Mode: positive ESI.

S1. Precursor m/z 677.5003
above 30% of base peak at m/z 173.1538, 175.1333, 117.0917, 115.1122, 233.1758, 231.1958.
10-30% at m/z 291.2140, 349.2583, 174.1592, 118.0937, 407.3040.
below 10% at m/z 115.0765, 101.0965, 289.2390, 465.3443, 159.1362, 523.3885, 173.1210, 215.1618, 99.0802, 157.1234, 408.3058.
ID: Small ions: 173.1538 C10H21O2+, 117.0917 C6H13O2+, 115.1122 C7H15O+, 101.0965 C6H13O+. No formula scored well. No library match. tR 551 s.

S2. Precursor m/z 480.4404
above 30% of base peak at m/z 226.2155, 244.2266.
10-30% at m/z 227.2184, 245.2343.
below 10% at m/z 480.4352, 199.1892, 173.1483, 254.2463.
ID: Ion formula probably C30H58NO3+. This scan alone may not settle the call. tR 558 s.

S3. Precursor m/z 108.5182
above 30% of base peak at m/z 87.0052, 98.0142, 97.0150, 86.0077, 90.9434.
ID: Likely inorganic or metal-containing ion. This scan alone may not settle the call. Estimated probability 0.76. tR 598 s.

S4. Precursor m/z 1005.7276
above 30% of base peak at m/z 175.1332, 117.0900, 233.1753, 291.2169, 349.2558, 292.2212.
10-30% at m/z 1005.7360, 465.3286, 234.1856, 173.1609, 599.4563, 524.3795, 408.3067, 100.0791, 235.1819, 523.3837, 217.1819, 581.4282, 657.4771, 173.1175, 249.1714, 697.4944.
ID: Ion formula probably C51H105O18+. This scan alone may not settle the call. tR 555 s.

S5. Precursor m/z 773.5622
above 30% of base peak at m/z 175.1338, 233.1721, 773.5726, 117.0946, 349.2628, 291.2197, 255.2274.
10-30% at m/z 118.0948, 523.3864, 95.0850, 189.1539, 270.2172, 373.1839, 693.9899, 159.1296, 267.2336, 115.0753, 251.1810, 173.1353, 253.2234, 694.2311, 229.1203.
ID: Ion formula probably C39H81O14+. Some main peaks are unassigned, so the spectrum may be mixed. tR 559 s.

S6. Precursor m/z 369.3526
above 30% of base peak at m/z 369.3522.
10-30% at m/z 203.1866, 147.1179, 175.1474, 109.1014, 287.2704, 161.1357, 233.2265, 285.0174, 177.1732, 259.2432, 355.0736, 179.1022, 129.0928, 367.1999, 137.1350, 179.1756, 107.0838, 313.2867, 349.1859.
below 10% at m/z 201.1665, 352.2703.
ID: The ion is C27H45+. This scan alone may not settle the call. tR 576 s.

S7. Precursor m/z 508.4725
above 30% of base peak at m/z 226.2163 [C14H28NO+], 254.2488 [C16H32NO+], 244.2283 [C14H30NO2+].
10-30% at m/z 227.2196, 272.2581 [C16H34NO2+], 255.2490, 282.2773, 508.4698 [C32H62NO3+ precursor], 245.2274 [C18H29+].
below 10% at m/z 273.2617, 505.3293.
ID: Probably Cer 32:2;O2, C32H61NO3, as [M+H]+. Estimated probability 0.90. tR 590 s.

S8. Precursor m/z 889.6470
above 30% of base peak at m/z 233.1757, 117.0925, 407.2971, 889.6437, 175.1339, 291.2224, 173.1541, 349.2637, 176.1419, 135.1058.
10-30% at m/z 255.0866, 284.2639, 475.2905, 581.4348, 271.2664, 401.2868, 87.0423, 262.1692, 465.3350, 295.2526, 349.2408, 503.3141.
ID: Ion formula probably C45H93O16+. tR 570 s.

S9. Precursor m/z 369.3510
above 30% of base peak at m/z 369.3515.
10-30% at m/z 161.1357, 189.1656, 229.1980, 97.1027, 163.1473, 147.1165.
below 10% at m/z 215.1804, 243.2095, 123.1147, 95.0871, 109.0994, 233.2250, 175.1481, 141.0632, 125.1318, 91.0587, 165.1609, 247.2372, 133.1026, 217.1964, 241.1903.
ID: Ion formula probably C27H45+. tR 579 s.

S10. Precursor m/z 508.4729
above 30% of base peak at m/z 254.2470 [C16H32NO+], 272.2588 [C16H34NO2+], 226.2145.
10-30% at m/z 244.2278 [C14H30NO2+], 255.2511.
below 10% at m/z 273.2739, 282.2816, 508.4662, 283.2832, 227.2245, 257.2604, 171.1019 [C9H15O3+], 505.3498, 301.2809, 173.1353, 308.2925, 115.0726, 413.3393, 491.4893, 245.2318, 345.1757, 304.1442.
ID: Ion formula probably C32H62NO3+. This scan alone may not settle the call. Estimated probability 0.82. tR 592 s.

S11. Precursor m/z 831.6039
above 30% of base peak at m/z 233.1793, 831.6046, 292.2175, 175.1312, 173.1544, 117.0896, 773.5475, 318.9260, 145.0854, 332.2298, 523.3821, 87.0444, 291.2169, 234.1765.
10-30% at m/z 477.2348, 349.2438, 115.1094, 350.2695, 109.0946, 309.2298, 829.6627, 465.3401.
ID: Small ions: 173.1544 C10H21O2+, 87.0444 C4H7O2+. No formula scored well. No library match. tR 572 s.

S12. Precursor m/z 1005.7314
above 30% of base peak at m/z 175.1333 [C9H19O3+], 117.0916 [C6H13O2+], 233.1740 [C12H25O4+], 349.2598 [C18H37O6+].
10-30% at m/z 639.4629, 599.4263, 135.1055, 173.1491, 465.3373 [C31H45O3+], 523.3737, 291.2144, 407.2795 [C24H39O5+], 1005.7381 [C51H105O18+ precursor], 234.1779, 581.4323, 115.1152.
below 10% at m/z 176.1316, 293.2332 [C15H33O5+], 723.4626, 524.3927, 640.4700, 391.2998 [C28H39O+].
ID: Likely formula C51H104O18 ([M+H]+, ion C51H105O18+). Estimated probability 0.75. tR 554 s.
Ranked candidates for C51H104O18 [M+H]+: CC(O)COC(C)COC(C)COC(C)COC(C)COC(C)COC(C)COC(C)COC(C)COC(C)COC(C)COC(C)COC(C)COC(C)COC(C)COC(C)COC(C)CO: 38%; other: 62%

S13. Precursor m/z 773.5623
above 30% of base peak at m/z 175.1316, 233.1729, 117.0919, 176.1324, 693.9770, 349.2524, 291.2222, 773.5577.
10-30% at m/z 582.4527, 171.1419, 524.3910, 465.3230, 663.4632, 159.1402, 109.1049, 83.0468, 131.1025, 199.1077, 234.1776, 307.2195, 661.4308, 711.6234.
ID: Ion formula probably C39H81O14+. tR 560 s.

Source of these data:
Species: Homo sapiens
Instrument: maXis
Preparation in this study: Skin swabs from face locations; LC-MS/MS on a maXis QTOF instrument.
Sample: time: day 1, 0 hours after first use; material: facial skin swab; treatment: Colgate facial cleanser
Project: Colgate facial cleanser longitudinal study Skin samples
Keywords: Facial cleanser, skin, temporal
Repository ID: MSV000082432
